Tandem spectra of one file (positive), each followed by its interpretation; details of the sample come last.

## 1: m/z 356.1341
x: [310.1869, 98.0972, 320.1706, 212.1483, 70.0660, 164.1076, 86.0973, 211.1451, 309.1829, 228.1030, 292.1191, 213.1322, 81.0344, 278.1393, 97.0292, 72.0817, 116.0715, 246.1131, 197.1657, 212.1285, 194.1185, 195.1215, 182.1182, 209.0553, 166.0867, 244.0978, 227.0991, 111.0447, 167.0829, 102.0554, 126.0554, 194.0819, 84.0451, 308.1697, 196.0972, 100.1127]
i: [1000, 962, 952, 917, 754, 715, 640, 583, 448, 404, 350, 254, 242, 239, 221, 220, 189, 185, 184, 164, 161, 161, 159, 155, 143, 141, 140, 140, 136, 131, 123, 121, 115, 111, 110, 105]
Precursor loses CH2O2 + H2O to 292.1191, C6H10O5 to 194.0819. By mass alone: 164.1076 C10H14NO+, 126.0554 C6H8NO2+, 116.0715 C5H10NO2+, 111.0447 C6H7O2+, 102.0554 C4H8NO2+, 100.1127 C6H14N+, 98.0972 C6H12N+, 97.0292 C5H5O2+, 86.0973 C5H12N+, 84.0451 C4H6NO+, 81.0344 C5H5O+, 72.0817 C4H10N+, 70.0660 C4H8N+. Often a marker: 86.0973 (leucine or isoleucine immonium), 70.0660 (proline immonium); isomers are possible. RT 7.8 min.

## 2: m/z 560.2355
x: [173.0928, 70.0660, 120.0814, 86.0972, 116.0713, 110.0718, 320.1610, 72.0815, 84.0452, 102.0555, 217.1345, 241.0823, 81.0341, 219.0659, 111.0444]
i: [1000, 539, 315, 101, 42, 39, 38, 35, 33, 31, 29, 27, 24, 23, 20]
label: ["C7H13N2O3+", "C4H8N+", "C8H10N+", "C5H12N+", "C5H10NO2+", null, null, null, null, null, null, null, null, null, null]
C26H34N5O9+; most likely C26H33N5O9 as [M+H]+. No structure assigned. RT 7.8 min.
Chance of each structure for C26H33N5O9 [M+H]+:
  0.21 O=C(O)CCC(NC(=O)C1CCC(=O)N1)C(=O)NC(Cc1ccccc1)C(=O)N1CCCC1C(=O)NCC(=O)O (in silico)
  0.79 something else

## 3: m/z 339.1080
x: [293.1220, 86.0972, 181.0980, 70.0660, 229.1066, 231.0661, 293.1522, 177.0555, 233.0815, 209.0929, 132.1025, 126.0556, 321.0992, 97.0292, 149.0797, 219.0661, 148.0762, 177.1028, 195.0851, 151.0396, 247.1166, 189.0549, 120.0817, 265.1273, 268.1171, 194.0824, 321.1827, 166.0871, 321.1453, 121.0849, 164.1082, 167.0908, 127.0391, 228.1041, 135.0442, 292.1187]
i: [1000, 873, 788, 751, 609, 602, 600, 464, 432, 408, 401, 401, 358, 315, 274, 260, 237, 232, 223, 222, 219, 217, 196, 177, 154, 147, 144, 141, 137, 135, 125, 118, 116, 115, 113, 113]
Precursor loses H2O to 321.0992, C6H10O5 to 177.0555. By mass alone: 166.0871 C9H12NO2+, 164.1082 C10H14NO+, 132.1025 C6H14NO2+, 126.0556 C6H8NO2+, 120.0817 C8H10N+, 97.0292 C5H5O2+, 86.0972 C5H12N+, 70.0660 C4H8N+. Often a marker: 120.0817 (phenylalanine immonium), 86.0972 (leucine or isoleucine immonium), 70.0660 (proline immonium); isomers are possible. RT 7.8 min.

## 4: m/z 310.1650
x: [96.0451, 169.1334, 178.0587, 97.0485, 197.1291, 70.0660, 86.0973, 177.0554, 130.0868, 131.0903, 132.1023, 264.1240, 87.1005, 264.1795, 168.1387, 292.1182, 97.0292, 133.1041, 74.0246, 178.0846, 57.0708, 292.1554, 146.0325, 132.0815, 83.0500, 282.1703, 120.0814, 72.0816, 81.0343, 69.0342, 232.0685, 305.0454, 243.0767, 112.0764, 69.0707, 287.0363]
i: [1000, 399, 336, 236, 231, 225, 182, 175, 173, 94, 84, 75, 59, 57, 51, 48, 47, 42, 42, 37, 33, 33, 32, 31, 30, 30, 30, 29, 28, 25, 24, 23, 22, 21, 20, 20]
label: ["C5H6NO+", null, null, null, null, "C4H8N+", "C5H12N+", "C10H9O3+ (loss of C6H15NO2)", "C6H12NO2+ (loss of C10H12O3)", null, "C6H14NO2+ (loss of C10H10O3)", "C14H18NO4+ (loss of C2H6O)", null, null, "C10H18NO+ (loss of C6H6O4)", null, "C5H5O2+", null, "C2H4NO2+", null, null, null, null, null, null, null, null, null, null, null, null, null, null, null, null, null]
Tentative composition C16H24NO5+. RT 7.8 min.

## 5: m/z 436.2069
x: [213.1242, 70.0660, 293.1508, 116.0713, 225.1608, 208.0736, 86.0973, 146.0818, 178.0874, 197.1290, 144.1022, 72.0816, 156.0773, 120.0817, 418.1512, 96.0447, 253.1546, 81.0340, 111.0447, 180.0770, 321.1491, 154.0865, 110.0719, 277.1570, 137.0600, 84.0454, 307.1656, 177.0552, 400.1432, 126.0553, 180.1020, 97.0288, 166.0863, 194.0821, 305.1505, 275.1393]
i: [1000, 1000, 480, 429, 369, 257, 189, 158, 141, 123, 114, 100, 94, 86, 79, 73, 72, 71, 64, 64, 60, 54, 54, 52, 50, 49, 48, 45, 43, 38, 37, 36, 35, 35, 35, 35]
By mass alone: 156.0773 C6H10N3O2+, 146.0818 C6H12NO3+, 144.1022 C7H14NO2+, 120.0817 C8H10N+, 116.0713 C5H10NO2+, 111.0447 C6H7O2+, 110.0719 C5H8N3+, 96.0447 C5H6NO+, 86.0973 C5H12N+, 81.0340 C5H5O+, 72.0816 C4H10N+, 70.0660 C4H8N+. Often a marker: 86.0973 (leucine or isoleucine immonium), 70.0660 (proline immonium); isomers are possible. Candidate ion formulas, none certain: C21H30N3O7+ 0.17. RT 7.8 min.

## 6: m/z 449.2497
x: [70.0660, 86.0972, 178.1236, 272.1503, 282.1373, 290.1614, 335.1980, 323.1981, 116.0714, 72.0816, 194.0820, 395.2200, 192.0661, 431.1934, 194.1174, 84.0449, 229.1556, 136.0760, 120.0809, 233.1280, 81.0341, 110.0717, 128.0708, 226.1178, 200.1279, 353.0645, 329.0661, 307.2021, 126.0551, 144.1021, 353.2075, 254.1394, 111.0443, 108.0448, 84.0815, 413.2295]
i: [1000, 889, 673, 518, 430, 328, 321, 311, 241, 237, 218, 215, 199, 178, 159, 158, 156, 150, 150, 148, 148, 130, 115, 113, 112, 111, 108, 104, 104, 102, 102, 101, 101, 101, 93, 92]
Precursor loses 3 H2O to 395.2200. By mass alone: 144.1021 C7H14NO2+, 136.0760 C8H10NO+, 128.0708 C6H10NO2+, 126.0551 C6H8NO2+, 120.0809 C8H10N+, 116.0714 C5H10NO2+, 111.0443 C6H7O2+, 110.0717 C5H8N3+, 108.0448 C6H6NO+, 86.0972 C5H12N+, 84.0815 C5H10N+, 84.0449 C4H6NO+, 81.0341 C5H5O+, 72.0816 C4H10N+, 70.0660 C4H8N+. Often a marker: 86.0972 (leucine or isoleucine immonium), 84.0449 (glutamate or glutamine fragment), 70.0660 (proline immonium); isomers are possible. Candidate ion formulas, none certain: C20H37N2O9+ 0.15. RT 7.8 min.

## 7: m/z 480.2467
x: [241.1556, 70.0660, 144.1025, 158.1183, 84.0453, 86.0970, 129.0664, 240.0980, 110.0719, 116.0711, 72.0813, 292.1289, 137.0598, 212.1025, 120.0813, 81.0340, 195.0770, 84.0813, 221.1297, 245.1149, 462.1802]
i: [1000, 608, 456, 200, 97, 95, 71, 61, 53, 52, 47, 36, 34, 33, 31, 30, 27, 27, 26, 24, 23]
By mass alone: 158.1183 C8H16NO2+, 144.1025 C7H14NO2+, 129.0664 C5H9N2O2+, 116.0711 C5H10NO2+, 110.0719 C5H8N3+, 86.0970 C5H12N+, 84.0453 C4H6NO+, 70.0660 C4H8N+. Often a marker: 70.0660 (proline immonium); isomers are possible. RT 7.8 min.

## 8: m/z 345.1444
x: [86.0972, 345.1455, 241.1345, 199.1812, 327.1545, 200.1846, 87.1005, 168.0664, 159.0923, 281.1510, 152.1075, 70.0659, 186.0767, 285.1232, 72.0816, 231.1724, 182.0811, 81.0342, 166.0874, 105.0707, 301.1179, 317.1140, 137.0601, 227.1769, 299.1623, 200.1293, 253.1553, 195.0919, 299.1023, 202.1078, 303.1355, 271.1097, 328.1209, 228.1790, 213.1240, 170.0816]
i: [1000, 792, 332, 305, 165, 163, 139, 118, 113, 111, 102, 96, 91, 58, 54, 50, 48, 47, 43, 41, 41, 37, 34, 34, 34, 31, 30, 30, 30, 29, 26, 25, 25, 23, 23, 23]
label: ["C5H12N+", "C18H21N2O5+ precursor", "C15H17N2O+ (loss of C3H4O4)", null, null, null, null, "C8H10NO3+ (loss of C10H11NO2)", "C10H11N2+ (loss of C8H10O5)", null, "C9H14NO+ (loss of C9H7NO4)", "C4H8N+", "C8H12NO4+ (loss of C10H9NO)", null, "C4H10N+", null, "C9H12NO3+ (loss of C9H9NO2)", "C5H5O+", "C9H12NO2+ (loss of C9H9NO3)", "C8H9+", null, null, null, null, null, null, null, null, null, null, null, null, null, null, null, null]
Tentative composition C18H21N2O5+. The call may need more than this one scan. RT 7.8 min.
Chance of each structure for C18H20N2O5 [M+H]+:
  0.53 Tyr-Tyr, NC(Cc1ccc(O)cc1)C(=O)NC(Cc1ccc(O)cc1)C(=O)O
  0.47 something else

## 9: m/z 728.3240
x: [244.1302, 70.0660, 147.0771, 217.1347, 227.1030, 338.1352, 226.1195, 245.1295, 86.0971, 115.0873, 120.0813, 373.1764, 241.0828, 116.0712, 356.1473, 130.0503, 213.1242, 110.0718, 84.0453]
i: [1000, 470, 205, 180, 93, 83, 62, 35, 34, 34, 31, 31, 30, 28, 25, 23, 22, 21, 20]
label: ["C10H18N3O4+", "C4H8N+", "C5H11N2O3+", "C13H17N2O+", "C10H15N2O4+", "C15H20N3O6+", "C10H16N3O3+", null, null, null, null, null, null, null, null, null, null, null, null]
Tentative composition C34H46N7O11+. RT 7.8 min.

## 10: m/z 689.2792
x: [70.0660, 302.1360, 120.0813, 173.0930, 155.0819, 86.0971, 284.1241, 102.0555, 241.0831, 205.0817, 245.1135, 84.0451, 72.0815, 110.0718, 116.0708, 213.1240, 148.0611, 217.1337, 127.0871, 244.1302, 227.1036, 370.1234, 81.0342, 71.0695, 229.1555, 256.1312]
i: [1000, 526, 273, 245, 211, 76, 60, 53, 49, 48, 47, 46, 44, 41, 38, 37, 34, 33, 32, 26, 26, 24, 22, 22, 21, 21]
By mass alone: 173.0930 C7H13N2O3+, 155.0819 C7H11N2O2+, 120.0813 C8H10N+, 102.0555 C4H8NO2+, 86.0971 C5H12N+, 70.0660 C4H8N+. Often a marker: 120.0813 (phenylalanine immonium), 70.0660 (proline immonium); isomers are possible. RT 7.8 min.

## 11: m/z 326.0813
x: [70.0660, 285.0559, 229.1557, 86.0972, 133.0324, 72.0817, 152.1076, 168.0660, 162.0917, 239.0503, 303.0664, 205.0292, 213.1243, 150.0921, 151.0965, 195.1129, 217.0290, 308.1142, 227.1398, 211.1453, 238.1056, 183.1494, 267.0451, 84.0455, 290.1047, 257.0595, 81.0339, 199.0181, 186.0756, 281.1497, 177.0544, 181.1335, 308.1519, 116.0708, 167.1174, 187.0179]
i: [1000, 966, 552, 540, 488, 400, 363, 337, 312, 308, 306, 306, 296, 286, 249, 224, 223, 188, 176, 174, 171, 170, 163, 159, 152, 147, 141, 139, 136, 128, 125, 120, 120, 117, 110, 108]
By mass alone: 168.0660 C8H10NO3+, 152.1076 C9H14NO+, 150.0921 C9H12NO+, 116.0708 C5H10NO2+, 86.0972 C5H12N+, 81.0339 C5H5O+, 72.0817 C4H10N+, 70.0660 C4H8N+. Often a marker: 86.0972 (leucine or isoleucine immonium), 70.0660 (proline immonium); isomers are possible. RT 7.8 min.

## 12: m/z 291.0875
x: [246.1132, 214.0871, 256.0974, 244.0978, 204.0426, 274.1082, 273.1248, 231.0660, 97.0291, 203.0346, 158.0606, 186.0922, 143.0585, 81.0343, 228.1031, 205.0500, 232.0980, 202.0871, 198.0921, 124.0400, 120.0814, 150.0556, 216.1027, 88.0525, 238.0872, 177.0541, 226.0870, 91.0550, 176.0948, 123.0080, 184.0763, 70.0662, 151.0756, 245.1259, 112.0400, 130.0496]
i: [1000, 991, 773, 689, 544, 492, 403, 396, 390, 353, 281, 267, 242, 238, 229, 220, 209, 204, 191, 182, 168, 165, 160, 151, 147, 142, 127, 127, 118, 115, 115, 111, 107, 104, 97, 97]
Reads as metal adduct ion. RT 7.8 min.

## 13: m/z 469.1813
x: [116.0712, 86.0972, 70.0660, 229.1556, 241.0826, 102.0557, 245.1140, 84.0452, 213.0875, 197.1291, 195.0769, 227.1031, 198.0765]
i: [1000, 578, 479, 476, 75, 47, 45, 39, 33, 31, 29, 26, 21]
Candidate ion formulas, none certain: C21H29N2O10+ 0.64. Under C21H29N2O10+: assigned ions: 245.1140 C10H17N2O5+, 241.0826 C10H13N2O5+, 229.1556 C11H21N2O3+, 116.0712 C5H10NO2+, 102.0557 C4H8NO2+, 86.0972 C5H12N+, 70.0660 C4H8N+. RT 7.8 min.

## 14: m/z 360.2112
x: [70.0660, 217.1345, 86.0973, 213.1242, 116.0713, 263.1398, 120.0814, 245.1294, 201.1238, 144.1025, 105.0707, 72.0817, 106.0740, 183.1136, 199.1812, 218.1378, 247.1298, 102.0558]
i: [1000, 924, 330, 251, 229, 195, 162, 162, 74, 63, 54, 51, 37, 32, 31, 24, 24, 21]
label: ["C4H8N+", "C13H17N2O+ (loss of C3H13NO5)", "C5H12N+", "C10H17N2O3+ (loss of C6H13NO3)", "C5H10NO2+", "C14H19N2O3+ (loss of C2H11NO3)", "C8H10N+", "C14H17N2O2+ (loss of C2H13NO4)", "C9H17N2O3+ (loss of C7H13NO3)", "C7H14NO2+", "C8H9+", "C4H10N+", null, null, null, null, null, null]
C16H30N3O6+; most likely C16H29N3O6 as [M+H]+. No structure assigned. RT 7.8 min.

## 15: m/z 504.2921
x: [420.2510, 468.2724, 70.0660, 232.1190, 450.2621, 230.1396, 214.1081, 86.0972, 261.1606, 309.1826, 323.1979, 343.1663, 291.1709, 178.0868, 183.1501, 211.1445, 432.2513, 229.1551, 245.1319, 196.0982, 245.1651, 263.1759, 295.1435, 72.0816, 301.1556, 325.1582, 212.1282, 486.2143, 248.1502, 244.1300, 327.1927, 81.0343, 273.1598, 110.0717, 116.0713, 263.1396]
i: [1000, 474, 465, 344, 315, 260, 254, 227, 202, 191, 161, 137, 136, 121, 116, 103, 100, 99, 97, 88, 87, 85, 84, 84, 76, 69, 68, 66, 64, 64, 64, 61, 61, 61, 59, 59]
Precursor loses 2 H2O to 468.2724, 3 H2O to 450.2621. By mass alone: 116.0713 C5H10NO2+, 110.0717 C5H8N3+, 86.0972 C5H12N+, 81.0343 C5H5O+, 72.0816 C4H10N+, 70.0660 C4H8N+. Often a marker: 86.0972 (leucine or isoleucine immonium), 70.0660 (proline immonium); isomers are possible. RT 7.8 min.

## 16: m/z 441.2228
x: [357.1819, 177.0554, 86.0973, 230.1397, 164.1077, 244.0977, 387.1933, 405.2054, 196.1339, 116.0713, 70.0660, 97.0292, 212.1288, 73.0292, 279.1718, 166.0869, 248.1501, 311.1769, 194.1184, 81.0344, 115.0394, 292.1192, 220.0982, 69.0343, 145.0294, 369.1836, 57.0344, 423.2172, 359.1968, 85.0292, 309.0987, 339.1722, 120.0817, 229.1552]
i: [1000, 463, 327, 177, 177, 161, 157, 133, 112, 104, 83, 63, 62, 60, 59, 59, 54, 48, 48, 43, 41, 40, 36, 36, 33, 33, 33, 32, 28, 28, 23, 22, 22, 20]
Precursor loses 3 H2O to 387.1933. Candidate ion formulas, none certain: C21H33N2O8+ 0.51. Under C21H33N2O8+: fragment formulas: 387.1933 C21H27N2O5+, 357.1819 C20H25N2O4+, 311.1769 C19H23N2O2+, 292.1192 C15H18NO5+, 279.1718 C15H23N2O3+, 248.1501 C11H22NO5+, 230.1397 C11H20NO4+, 212.1288 C11H18NO3+, 196.1339 C11H18NO2+, 194.1184 C11H16NO2+, 177.0554 C10H9O3+, 166.0869 C9H12NO2+, 164.1077 C10H14NO+, 116.0713 C5H10NO2+, 115.0394 C5H7O3+, 97.0292 C5H5O2+, 86.0973 C5H12N+, 81.0344 C5H5O+, 73.0292 C3H5O2+, 70.0660 C4H8N+. RT 7.8 min.

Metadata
Source given for the study: cereal vinegar sediment (food)
MS platform: Q Exactive HF-X
Material: cereal vinegar sediment
Method: positive mode, HSS T3, Q Exactive HF-X
Extract: 80% methanol
Dataset: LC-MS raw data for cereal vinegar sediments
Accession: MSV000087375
